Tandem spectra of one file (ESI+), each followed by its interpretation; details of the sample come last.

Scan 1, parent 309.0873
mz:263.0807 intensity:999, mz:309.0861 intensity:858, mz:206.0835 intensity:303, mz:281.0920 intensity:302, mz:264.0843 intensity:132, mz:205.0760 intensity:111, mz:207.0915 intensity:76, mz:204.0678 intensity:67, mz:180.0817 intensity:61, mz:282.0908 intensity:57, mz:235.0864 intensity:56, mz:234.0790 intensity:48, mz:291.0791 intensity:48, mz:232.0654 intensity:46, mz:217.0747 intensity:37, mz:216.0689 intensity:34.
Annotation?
Likely Flazin, O=C(O)c1cc2c([nH]c3ccccc32)c(-c2ccc(CO)o2)n1 (C17H12N2O4, [M+H]+). RT = 212 s.
Peaks:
180.0817 C13H10N+ loss of C4H3NO4
205.0760 C14H9N2+ loss of C3H4O4
206.0835 C14H10N2+•
207.0915 C14H11N2+ loss of C3H2O4
235.0864 C15H11N2O+ loss of C2H2O3
263.0807 C16H11N2O2+ loss of CH2O2
281.0920 C16H13N2O3+ loss of CO
309.0861 C17H13N2O4+ precursor
Chance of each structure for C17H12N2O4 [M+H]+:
0.80 Flazin, O=C(O)c1cc2c([nH]c3ccccc32)c(-c2ccc(CO)o2)n1
0.20 something else

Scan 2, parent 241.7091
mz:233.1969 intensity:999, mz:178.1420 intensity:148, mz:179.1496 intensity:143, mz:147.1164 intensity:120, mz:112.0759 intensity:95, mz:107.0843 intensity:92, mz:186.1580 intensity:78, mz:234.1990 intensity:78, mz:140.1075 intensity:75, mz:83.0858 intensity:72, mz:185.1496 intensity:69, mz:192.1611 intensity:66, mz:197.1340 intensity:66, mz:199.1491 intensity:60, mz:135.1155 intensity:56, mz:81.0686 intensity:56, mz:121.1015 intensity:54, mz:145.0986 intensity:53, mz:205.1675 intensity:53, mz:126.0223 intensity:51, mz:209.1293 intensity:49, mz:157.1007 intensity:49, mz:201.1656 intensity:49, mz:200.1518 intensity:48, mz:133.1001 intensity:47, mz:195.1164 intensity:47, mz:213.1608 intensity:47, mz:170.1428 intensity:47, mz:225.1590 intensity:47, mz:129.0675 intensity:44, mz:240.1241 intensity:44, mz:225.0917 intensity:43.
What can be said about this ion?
No formula scored well. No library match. RT = 212 s

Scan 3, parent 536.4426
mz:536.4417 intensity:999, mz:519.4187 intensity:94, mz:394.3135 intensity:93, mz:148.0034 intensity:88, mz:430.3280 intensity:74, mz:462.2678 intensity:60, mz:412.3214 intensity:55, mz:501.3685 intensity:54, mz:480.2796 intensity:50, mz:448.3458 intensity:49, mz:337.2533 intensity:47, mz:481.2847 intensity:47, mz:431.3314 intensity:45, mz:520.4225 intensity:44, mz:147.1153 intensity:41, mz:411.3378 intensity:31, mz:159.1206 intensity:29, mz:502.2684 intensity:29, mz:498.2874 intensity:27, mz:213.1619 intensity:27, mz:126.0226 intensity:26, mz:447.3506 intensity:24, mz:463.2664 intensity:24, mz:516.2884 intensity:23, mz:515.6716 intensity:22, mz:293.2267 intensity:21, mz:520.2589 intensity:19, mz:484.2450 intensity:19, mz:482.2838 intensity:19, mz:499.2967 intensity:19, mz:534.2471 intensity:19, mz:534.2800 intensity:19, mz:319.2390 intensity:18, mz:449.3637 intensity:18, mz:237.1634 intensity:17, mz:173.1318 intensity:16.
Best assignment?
Ion formula probably C31H58N3O4+. A better scan would help confirm this. RT = 213 s

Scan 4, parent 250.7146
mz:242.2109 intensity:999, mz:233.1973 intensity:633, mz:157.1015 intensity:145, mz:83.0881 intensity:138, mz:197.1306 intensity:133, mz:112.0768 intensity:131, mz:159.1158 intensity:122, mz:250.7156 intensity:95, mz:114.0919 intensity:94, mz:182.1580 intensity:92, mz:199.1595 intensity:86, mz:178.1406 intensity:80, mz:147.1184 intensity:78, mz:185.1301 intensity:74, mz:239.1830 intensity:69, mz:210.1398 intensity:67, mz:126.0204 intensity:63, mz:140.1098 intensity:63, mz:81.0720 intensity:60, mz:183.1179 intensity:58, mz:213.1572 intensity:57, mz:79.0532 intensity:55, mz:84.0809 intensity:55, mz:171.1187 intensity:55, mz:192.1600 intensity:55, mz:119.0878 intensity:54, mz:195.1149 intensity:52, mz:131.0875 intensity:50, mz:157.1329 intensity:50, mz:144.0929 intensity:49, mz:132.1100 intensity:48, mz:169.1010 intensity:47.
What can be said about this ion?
No formula scored well. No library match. RT = 214 s

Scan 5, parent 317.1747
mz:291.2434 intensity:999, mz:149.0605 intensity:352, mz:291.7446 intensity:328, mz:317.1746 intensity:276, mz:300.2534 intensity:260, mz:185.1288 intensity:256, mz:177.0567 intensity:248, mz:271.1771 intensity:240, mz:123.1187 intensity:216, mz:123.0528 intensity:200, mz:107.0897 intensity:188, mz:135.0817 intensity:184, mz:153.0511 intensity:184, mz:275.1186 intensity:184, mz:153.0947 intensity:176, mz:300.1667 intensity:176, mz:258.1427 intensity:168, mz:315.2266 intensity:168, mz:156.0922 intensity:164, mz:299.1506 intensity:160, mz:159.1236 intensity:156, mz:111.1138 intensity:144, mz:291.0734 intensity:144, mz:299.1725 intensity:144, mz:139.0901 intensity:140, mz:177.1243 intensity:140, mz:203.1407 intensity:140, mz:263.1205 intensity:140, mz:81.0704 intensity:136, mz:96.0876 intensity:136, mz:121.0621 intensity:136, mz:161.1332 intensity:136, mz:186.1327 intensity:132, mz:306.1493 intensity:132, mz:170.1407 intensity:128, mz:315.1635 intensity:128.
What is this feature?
Composition C19H25O4+; not identified further. A better scan would help confirm this. Some main peaks are unassigned, so the spectrum may be mixed. RT = 217 s

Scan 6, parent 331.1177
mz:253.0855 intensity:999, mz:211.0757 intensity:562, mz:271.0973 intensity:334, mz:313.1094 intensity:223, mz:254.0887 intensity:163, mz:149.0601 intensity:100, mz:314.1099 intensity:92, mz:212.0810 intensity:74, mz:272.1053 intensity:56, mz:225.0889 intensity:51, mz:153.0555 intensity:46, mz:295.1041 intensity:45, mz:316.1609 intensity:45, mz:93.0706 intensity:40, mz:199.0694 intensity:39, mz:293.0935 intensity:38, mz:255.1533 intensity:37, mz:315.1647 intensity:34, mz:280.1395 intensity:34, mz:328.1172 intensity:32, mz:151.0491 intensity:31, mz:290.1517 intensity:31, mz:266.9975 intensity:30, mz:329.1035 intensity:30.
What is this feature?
Composition C18H19O6+; not identified further. A better scan would help confirm this. RT = 220 s.
Peaks:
93.0706 C7H9+
149.0601 C9H9O2+ loss of C9H10O4
153.0555 C8H9O3+ loss of C10H10O3
211.0757 C14H11O2+ loss of C4H8O4
253.0855 C16H13O3+ loss of C2H6O3
271.0973 C16H15O4+ loss of C2H4O2

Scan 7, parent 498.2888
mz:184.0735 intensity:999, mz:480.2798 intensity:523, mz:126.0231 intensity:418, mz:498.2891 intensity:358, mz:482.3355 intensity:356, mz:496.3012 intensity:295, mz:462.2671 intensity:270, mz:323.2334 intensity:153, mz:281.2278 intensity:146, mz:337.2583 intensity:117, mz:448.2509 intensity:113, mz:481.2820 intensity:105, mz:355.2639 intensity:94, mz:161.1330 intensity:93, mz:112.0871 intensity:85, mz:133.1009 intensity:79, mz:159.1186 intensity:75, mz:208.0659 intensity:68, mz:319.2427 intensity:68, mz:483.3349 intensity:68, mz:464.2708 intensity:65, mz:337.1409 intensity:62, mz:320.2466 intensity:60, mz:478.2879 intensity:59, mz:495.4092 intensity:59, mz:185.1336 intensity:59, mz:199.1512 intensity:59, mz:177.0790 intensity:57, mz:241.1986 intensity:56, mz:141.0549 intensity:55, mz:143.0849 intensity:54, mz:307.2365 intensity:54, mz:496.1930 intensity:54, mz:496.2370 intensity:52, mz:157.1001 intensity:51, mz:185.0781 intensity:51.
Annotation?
Neutral losses: H2O to 480.2798, 2 H2O to 462.2671. Small ions: 161.1330 C12H17+, 143.0849 C11H11+, 141.0549 C7H9O3+, 133.1009 C10H13+, 112.0871 C5H10N3+. No formula scored well. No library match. RT = 220 s

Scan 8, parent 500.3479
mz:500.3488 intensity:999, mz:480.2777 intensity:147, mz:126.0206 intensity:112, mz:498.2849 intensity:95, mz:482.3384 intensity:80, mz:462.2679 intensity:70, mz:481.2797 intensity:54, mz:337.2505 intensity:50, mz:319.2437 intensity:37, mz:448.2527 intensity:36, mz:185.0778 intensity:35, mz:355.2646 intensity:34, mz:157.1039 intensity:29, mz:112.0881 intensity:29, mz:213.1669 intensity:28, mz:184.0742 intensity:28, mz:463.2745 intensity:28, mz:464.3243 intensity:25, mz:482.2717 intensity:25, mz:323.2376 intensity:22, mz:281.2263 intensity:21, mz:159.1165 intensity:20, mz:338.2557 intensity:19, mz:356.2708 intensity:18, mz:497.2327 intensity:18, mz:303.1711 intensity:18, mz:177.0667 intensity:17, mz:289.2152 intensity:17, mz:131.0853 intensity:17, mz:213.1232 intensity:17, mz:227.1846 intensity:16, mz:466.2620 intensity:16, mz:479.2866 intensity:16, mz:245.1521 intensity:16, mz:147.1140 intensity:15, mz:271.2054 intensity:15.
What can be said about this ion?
Ion formula probably C29H46N3O4+. RT = 221 s

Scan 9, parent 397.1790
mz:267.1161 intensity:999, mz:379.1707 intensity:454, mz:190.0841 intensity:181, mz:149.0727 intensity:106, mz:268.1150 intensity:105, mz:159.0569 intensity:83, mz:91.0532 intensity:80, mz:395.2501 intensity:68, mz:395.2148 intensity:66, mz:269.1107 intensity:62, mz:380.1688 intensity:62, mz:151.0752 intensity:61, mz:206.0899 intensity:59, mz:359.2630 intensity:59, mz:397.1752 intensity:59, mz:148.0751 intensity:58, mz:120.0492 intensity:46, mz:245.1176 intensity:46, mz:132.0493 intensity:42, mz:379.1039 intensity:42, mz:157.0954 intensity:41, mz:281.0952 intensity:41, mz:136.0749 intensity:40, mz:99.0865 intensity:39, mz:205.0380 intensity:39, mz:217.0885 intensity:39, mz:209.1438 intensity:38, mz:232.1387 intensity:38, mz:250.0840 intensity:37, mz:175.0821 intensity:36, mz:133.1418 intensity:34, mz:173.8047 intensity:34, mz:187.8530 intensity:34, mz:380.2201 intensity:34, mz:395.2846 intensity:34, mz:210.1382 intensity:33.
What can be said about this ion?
C19H29N2O5S+; most likely C19H28N2O5S as [M+H]+. No structure assigned. A better scan would help confirm this. RT = 224 s.
Peaks:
148.0751 C9H10NO+
151.0752 C9H11O2+
245.1176 C15H17O3+ loss of C4H12N2O2S
267.1161 C13H19N2O2S+ loss of C6H10O3
268.1150 C17H18NS+ loss of C2H11NO5
269.1107 C16H17N2S+ loss of C3H12O5
281.0952 C13H17N2O3S+ loss of C6H12O2
397.1752 C19H29N2O5S+ precursor
Chance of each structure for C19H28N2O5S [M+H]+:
0.19 CC(C)(CO)C(O)C(=O)NCCC(=O)NCCSC(=O)Cc1ccccc1 (in silico)
0.81 something else

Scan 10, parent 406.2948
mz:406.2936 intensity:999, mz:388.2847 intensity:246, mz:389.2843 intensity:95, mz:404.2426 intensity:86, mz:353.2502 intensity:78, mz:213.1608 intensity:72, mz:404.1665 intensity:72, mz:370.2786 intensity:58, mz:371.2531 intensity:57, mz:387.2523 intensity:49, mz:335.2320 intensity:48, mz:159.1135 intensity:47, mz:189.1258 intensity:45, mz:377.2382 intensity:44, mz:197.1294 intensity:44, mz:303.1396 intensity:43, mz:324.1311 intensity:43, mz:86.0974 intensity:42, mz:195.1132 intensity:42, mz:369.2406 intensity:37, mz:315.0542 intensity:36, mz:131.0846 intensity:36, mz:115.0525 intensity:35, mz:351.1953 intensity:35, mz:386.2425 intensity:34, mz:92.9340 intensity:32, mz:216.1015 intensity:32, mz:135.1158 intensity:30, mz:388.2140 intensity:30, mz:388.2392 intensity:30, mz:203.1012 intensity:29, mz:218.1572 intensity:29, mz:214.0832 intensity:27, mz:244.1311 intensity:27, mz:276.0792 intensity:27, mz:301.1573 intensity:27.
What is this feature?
Composition C24H40NO4+; not identified further. RT = 224 s

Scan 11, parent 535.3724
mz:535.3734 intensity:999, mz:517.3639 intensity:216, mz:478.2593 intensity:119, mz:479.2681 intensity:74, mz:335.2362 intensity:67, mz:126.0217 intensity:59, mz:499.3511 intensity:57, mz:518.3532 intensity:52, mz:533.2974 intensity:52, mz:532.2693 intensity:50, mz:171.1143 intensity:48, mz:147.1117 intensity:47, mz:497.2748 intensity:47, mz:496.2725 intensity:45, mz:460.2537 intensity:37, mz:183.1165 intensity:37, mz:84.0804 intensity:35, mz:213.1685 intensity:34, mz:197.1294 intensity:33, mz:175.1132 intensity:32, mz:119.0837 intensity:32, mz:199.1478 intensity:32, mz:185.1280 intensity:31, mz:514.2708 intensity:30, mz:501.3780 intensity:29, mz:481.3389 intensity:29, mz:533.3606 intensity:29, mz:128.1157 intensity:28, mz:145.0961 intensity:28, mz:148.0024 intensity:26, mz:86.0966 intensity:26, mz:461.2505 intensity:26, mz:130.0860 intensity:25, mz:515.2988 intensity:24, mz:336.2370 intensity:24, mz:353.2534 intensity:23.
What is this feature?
Ion formula probably C30H51N2O6+. RT = 224 s

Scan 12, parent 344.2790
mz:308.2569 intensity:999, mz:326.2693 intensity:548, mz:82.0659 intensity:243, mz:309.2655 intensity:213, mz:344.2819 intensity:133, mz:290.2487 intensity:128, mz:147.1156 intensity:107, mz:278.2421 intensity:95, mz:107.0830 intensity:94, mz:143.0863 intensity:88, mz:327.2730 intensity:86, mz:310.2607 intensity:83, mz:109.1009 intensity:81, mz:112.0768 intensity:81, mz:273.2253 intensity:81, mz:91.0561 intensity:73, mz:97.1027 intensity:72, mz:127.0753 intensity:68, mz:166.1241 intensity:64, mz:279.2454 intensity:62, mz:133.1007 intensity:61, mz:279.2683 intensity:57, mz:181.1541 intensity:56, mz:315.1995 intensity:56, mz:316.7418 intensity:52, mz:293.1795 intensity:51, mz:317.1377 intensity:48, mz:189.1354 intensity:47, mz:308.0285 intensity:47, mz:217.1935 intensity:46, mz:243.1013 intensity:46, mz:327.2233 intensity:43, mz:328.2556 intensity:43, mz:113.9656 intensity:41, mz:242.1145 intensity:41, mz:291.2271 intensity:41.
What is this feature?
Composition C19H38NO4+; not identified further. A better scan would help confirm this. RT = 225 s.
Peaks:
82.0659 C5H8N+
109.1009 C8H13+
127.0753 C7H11O2+
133.1007 C10H13+
143.0863 C11H11+
290.2487 C19H32NO+ loss of 3 H2O
326.2693 C19H36NO3+ loss of H2O
344.2819 C19H38NO4+ precursor

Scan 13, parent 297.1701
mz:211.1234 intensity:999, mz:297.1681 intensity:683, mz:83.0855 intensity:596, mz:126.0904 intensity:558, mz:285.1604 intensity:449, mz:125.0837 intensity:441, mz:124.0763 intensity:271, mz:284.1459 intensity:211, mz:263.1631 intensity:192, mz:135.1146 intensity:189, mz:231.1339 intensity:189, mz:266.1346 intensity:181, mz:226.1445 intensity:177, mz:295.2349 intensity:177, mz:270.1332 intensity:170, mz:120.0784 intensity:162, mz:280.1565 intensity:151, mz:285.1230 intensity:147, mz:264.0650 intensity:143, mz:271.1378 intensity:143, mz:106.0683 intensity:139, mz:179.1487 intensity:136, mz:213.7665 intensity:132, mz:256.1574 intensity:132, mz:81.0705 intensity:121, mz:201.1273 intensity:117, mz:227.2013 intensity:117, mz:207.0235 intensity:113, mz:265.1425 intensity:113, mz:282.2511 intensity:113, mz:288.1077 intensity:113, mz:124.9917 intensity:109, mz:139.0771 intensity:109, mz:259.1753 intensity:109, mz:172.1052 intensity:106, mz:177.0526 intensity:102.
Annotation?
Small ions: 124.0763 C7H10NO+, 83.0855 C6H11+, 81.0705 C6H9+. No formula scored well. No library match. RT = 225 s

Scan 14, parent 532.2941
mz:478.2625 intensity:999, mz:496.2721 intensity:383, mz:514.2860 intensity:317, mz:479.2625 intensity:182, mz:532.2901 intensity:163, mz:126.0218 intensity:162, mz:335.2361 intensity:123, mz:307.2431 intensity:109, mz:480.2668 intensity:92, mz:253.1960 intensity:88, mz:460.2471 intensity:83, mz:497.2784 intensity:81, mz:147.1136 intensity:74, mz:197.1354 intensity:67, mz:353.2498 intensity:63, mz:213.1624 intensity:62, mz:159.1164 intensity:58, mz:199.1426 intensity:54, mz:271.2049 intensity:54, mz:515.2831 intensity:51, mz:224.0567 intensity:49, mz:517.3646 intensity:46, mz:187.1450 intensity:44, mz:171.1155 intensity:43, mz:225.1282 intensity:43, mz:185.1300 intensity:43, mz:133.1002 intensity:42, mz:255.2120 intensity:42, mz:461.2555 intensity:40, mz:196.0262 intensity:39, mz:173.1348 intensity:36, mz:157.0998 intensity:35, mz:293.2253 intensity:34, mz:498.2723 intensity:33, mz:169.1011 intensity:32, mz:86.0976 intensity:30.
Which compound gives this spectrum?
[M+H]+ of C26H45NO8S; a weak lead is CC(CC(O)C(=O)NCCS(=O)(=O)O)C1CCC2C3C(O)CC4CC(O)CCC4(C)C3CC(O)C12C or something close to it. Likely class: Steroids and steroid derivatives. RT = 226 s.
Peaks:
126.0218 C2H8NO3S+
133.1002 C10H13+
159.1164 C12H15+
197.1354 C12H21S+
225.1282 C16H17O+
253.1960 C19H25+
271.2049 C19H27O+
307.2431 C23H31+
335.2361 C24H31O+ loss of C2H15NO7S
353.2498 C21H37O2S+ loss of C5H9NO6
478.2625 C26H40NO5S+ loss of 3 H2O
496.2721 C26H42NO6S+ loss of 2 H2O
532.2901 C26H46NO8S+ precursor
Chance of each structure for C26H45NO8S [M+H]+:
0.16 CC(CC(O)C(=O)NCCS(=O)(=O)O)C1CCC2C3C(O)CC4CC(O)CCC4(C)C3CC(O)C12C
0.03 CC(CC(O)C(=O)NCCS(=O)(=O)O)C1CC(O)C2C3C(O)CC4CC(O)CCC4(C)C3CCC12C
0.81 something else

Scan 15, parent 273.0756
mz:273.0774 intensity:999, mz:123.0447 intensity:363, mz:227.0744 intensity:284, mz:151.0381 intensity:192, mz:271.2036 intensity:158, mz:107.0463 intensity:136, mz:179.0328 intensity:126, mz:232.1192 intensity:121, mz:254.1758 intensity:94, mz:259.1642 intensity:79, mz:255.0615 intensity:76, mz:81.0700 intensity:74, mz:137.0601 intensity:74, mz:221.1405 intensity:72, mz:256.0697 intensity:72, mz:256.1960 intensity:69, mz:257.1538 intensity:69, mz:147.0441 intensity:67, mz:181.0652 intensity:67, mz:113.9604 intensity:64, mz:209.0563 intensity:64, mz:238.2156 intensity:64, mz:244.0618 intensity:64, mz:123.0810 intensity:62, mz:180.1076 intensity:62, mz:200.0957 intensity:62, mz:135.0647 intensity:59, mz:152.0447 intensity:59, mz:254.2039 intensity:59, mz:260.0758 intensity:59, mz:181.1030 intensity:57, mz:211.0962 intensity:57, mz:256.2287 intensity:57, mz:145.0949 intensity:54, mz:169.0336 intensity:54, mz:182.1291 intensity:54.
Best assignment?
Small ions: 137.0601 C8H9O2+, 123.0810 C8H11O+. No formula scored well. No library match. RT = 226 s

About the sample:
Source: Mus musculus
Instrument: maXis
Sample: treatment: saline control; material: cecum
Data set: CalTech murine model autism study
Accession: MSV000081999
